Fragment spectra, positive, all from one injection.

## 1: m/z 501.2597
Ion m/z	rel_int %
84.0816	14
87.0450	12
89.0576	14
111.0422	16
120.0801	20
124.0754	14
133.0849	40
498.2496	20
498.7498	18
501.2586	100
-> Small ions: 124.0754 C7H10NO+, 120.0801 C8H10N+. tR 3.6 min.

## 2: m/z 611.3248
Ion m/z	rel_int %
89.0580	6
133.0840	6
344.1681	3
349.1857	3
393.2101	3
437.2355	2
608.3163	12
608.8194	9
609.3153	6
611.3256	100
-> Small ions: 89.0580 C4H9O2+. tR 3.8 min.

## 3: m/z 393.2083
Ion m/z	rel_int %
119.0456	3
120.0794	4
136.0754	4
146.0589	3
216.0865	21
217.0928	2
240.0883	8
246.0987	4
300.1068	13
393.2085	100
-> Small ions: 136.0754 C8H10NO+, 120.0794 C8H10N+. tR 2.8 min.

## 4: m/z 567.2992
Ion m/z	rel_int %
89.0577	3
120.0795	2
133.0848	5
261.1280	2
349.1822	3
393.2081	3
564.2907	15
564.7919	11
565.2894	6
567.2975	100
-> Small ions: 120.0795 C8H10N+. tR 3.7 min.

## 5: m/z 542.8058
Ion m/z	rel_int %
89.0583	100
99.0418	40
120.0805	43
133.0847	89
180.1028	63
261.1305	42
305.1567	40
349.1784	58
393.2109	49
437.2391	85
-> Small ions: 120.0805 C8H10N+, 89.0583 C4H9O2+. tR 3.7 min.

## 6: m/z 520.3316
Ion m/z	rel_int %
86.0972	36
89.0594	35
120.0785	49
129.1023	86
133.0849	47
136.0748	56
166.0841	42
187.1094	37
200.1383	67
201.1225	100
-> The ion is C22H50NO12+. A better scan would help confirm this. tR 3.2 min.

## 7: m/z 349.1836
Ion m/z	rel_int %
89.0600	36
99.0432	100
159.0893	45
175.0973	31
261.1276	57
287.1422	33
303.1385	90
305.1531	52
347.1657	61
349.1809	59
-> Mass differences fit C2H6O to 303.1385. Small ions: 89.0600 C4H9O2+. tR 3.4 min.

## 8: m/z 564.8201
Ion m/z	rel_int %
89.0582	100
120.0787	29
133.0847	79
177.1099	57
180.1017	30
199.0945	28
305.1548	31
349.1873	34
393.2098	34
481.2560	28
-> Small ions: 89.0582 C4H9O2+. tR 3.8 min.

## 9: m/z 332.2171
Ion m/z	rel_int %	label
84.0802	13	C5H10N+
86.0949	57	C5H12N+
120.0799	18	C8H10N+
128.1054	9	C7H14NO+
129.1021	19	C6H13N2O+
136.0740	9	C8H10NO+
173.1275	100	C8H17N2O2+
174.1304	8
175.0863	9	C10H11N2O+
272.1390	9
-> Ion C15H30N3O5+, likely [M+H]+ of C15H29N3O5; structure open. Class: Carboxylic acids and derivatives. tR 2.9 min.
Candidates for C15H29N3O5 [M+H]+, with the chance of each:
Ser-Ile-Ile, CCC(C)C(NC(=O)C(NC(=O)C(N)CO)C(C)CC)C(=O)O 16%
Ser-Ile-Leu, CCC(C)C(NC(=O)C(N)CO)C(=O)NC(CC(C)C)C(=O)O 10%
Ser-Leu-Leu, CC(C)CC(NC(=O)C(CC(C)C)NC(=O)C(N)CO)C(=O)O 4%
Ser-Leu-Ile, CCC(C)C(NC(=O)C(CC(C)C)NC(=O)C(N)CO)C(=O)O 4%
not listed 66%

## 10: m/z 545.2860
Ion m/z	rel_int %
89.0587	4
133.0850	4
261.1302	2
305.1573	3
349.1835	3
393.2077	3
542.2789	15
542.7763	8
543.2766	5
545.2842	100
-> Small ions: 89.0587 C4H9O2+. tR 3.7 min.

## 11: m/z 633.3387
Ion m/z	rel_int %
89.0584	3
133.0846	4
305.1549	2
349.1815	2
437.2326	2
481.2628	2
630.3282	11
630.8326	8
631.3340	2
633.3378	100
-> Small ions: 89.0584 C4H9O2+. tR 3.9 min.

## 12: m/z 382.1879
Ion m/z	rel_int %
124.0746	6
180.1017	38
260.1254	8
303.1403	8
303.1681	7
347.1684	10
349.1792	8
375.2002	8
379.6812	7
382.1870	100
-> Not annotated. tR 3.5 min.

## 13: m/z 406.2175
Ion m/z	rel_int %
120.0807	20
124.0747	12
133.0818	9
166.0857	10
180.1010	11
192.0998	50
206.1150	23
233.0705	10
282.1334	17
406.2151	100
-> Small ions: 120.0807 C8H10N+. tR 3.7 min.

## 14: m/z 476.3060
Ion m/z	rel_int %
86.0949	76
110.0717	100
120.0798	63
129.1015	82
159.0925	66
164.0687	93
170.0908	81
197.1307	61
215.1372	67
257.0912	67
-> Best ion formula, uncertain: C20H46NO11+. A better scan would help confirm this. tR 3.1 min.

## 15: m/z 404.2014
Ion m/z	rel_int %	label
120.0787	13	C8H10N+
132.1004	8	C6H14NO2+
133.0850	7	C6H13O3+
166.0859	10	C9H12NO2+
206.1207	12
279.1321	7
305.1540	7
349.1776	7
391.1908	13	C19H30NNaO6+•
404.1999	100	C20H31NNaO6+ precursor
-> Best ion formula, uncertain: C20H31NNaO6+. This ion alone may not settle the call. tR 3.6 min.

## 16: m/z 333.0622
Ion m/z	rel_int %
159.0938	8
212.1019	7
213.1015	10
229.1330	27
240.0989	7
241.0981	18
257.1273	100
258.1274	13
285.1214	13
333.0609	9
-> The ion is C12H14N4NaO4S+. This ion alone may not settle the call. Much of the strong signal is not assigned to this ion. tR 3.8 min.

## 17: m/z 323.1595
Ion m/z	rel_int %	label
91.0530	1
96.0787	3
122.0584	2
124.0747	26	C7H10NO+
125.0773	3
136.0745	44	C8H10NO+
137.0776	5
164.0692	100	C9H10NO2+
165.0719	6
182.0800	15	C9H12NO3+
-> Best ion formula, uncertain: C16H23N2O5+. tR 3.1 min.

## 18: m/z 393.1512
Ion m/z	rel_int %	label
86.0962	13	C5H12N+
120.0797	14	C8H10N+
136.0753	10	C8H10NO+
216.0870	100	C10H10N5O+
217.0899	20
240.0868	59	C12H10N5O+
241.0909	8
246.0967	11
300.1083	72	C14H14N5O3+
301.1112	17
-> [M+H]+ of C16H20N6O6; best candidate, uncertain: COC(=O)NC(C(=O)OC)C(O)Cc1c(C)nc2n(C)c3nc[nH]c3c(=O)n12. tR 2.8 min.
Candidates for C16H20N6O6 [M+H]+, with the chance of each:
COC(=O)NC(C(=O)OC)C(O)Cc1c(C)nc2n(C)c3nc[nH]c3c(=O)n12 62%
COC(=O)NC(CC(O)c1c(C)nc2n(C)c3nc[nH]c3c(=O)n12)C(=O)OC (in silico) 3%
not listed 35%

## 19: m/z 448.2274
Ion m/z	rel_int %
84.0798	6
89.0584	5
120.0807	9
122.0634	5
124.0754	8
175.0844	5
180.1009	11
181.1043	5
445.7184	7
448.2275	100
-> Small ions: 124.0754 C7H10NO+, 120.0807 C8H10N+, 89.0584 C4H9O2+, 84.0798 C5H10N+. tR 3.7 min.

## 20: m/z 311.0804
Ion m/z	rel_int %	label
92.0486	21	C6H6N+ from *c1ccc(N)cc1
108.0432	37	C6H6NO+
154.0603	10	C6H8N3O2+ from *Nc1cc(OC)nc(OC)n1
156.0103	38	C6H6NO2S+ from *S(=O)(=O)c1ccc(N)cc1
156.0757	100	C6H10N3O2+ from *Nc1cc(OC)nc(OC)n1
157.0800	6
173.0569	10
218.0220	11	C6H8N3O4S+ from *S(=O)(=O)Nc1cc(OC)nc(OC)n1
245.1019	10	C12H13N4O2+
311.0796	17	C12H15N4O4S+ precursor
-> Likely Sulfadimethoxine, COc1cc(NS(=O)(=O)c2ccc(N)cc2)nc(OC)n1 (C12H14N4O4S, [M+H]+). Class: Benzene and substituted derivatives. tR 3.8 min.
Candidates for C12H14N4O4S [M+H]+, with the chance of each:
Sulfadimethoxine, COc1cc(NS(=O)(=O)c2ccc(N)cc2)nc(OC)n1 79%
sulphamoprine, COc1cc(OC)nc(NS(=O)(=O)c2ccc(N)cc2)n1 9%
Sulfadoxine, COc1ncnc(NS(=O)(=O)c2ccc(N)cc2)c1OC 5%
not listed 7%

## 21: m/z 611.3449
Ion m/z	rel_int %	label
89.0588	37
133.0844	64
177.1101	27
180.1002	23	C10H14NO2+
359.1590	100
360.1606	81	C14H24N4O7+•
361.1605	16
465.2206	19	C28H33O6+
483.2321	28	C28H35O7+
609.3229	19
-> Ion C33H47N4O7+, likely [M+H]+ of C33H46N4O7; structure open. A better scan would help confirm this. tR 3.9 min.

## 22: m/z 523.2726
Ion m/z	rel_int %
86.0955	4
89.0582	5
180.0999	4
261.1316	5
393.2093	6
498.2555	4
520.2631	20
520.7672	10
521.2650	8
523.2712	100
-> Small ions: 89.0582 C4H9O2+, 86.0955 C5H12N+. tR 3.6 min.

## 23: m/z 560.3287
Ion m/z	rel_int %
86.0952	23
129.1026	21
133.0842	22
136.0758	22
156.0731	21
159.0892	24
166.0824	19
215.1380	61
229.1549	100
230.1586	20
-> The ion is C24H50NO13+. A better scan would help confirm this. tR 3.2 min.

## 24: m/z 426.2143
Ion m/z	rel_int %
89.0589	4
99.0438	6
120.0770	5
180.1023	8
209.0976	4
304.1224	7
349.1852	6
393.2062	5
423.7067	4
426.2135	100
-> Best ion formula, uncertain: C22H28N5O4+. A better scan would help confirm this. tR 3.6 min.

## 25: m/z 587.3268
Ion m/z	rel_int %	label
87.0427	25	C4H7O2+
89.0585	53	C4H9O2+
99.0420	28
125.0578	17	C7H9O2+
129.0522	13
133.0849	100	C6H13O3+
155.0700	39	C8H11O3+
173.0794	18	C8H13O4+
177.1111	13	C8H17O4+
587.3223	13	C26H51O14+ precursor
-> Ion C26H51O14+, likely [M+H]+ of C26H50O14; structure open. tR 3.3 min.
Candidates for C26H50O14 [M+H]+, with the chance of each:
OCCOCCOCCOCCOCCOC1COC2C(OCCOCCOCCOCCOCCO)COC12 (in silico) 9%
O=C(CCCCC(=O)OCCOCCOCCOCCOCCO)OCCOCCOCCOCCOCCO (in silico) 4%
not listed 87%

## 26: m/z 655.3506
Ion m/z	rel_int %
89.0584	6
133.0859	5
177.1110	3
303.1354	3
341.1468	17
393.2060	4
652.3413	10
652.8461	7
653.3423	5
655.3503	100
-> Best ion formula, uncertain: C30H55O15+. A better scan would help confirm this. tR 3.9 min.

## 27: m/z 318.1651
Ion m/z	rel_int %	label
86.0949	39	C5H12N+
124.0744	46	C7H10NO+
150.0905	45	C9H12NO+
180.1035	70
188.0689	41	C11H10NO2+
213.0976	90	C10H15NO4+•
226.0759	67
241.0971	100
246.1324	41	C11H20NO5+
256.0902	44	C10H14N3O5+
-> Best ion formula, uncertain: C13H24N3O6+. This spectrum alone may not be enough to confirm it. tR 3.4 min.

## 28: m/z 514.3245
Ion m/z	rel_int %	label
86.0953	11	C5H12N+
136.0742	5	C8H10NO+
141.1022	5	C7H13N2O+
187.1066	100	C8H15N2O3+
188.1098	14
197.1273	20	C10H17N2O2+
198.1308	5
201.1201	5
215.1408	8	C15H19O+
300.1869	7	C9H26N5O6+
-> Best ion formula, uncertain: C24H44N5O7+. tR 3.2 min.

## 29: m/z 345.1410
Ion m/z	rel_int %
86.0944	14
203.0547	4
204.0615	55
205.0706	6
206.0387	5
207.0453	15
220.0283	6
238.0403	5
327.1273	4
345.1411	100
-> Ranked ion formulas (unconfirmed): C14H25N4O2S2+ (score 0.22, explains 64%). tR 3.1 min.

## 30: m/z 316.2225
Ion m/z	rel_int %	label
86.0952	41	C5H12N+
120.0771	15
130.0637	18	C9H8N+
132.0791	30	C9H10N+
144.0796	30	C10H10N+
146.0582	13	C9H8NO+
157.1336	11
159.0910	100	C10H11N2+
170.0594	14	C11H8NO+
188.0687	71
-> Best ion formula, uncertain: C15H30N3O4+. tR 3.0 min.

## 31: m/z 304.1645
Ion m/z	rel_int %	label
130.0662	17
132.0794	50	C9H10N+
133.0817	12
142.0653	8
144.0805	53	C10H10N+
146.0594	14	C9H8NO+
159.0902	100	C10H11N2+
170.0582	20	C11H8NO+
188.0677	31
287.1389	7
-> [M+H]+ of C16H21N3O3; probably tryptophylvaline, CC(C)C(NC(=O)C(N)Cc1c[nH]c2ccccc12)C(=O)O or a near isomer. Class: Carboxylic acids and derivatives. tR 2.4 min.
Candidates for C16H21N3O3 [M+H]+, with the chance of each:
tryptophylvaline, CC(C)C(NC(=O)C(N)Cc1c[nH]c2ccccc12)C(=O)O 72%
not listed 28%

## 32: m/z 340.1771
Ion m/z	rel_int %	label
84.0783	24
89.0591	42	C4H9O2+
120.0789	25	C8H10N+
124.0753	30	C7H10NO+
133.0844	31	C6H13O3+
137.0764	35
164.0692	100	C9H10NO2+
165.0728	96	C10H13S+
165.1000	22
340.1740	47	C14H30NO6S+ precursor
-> Best ion formula, uncertain: C14H30NO6S+. A better scan would help confirm this. tR 3.5 min.

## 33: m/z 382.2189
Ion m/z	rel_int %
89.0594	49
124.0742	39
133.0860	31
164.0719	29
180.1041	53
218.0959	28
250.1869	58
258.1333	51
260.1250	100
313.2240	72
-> Best ion formula, uncertain: C20H32NO6+. A better scan would help confirm this. tR 3.6 min.

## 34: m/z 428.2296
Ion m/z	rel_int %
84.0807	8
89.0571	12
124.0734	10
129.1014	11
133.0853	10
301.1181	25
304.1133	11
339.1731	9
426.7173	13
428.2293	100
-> Small ions: 133.0853 C6H13O3+, 84.0807 C5H10N+. tR 3.7 min.

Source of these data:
Organism: Homo sapiens
MS platform: maXis
Preparation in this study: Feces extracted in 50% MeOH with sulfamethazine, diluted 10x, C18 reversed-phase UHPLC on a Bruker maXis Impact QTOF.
Method: C18 RP-UHPLC, Bruker maXis Impact
Clinical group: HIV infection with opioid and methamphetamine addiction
Treatment: no buffer
Extract: 50% methanol
Material: feces
Project: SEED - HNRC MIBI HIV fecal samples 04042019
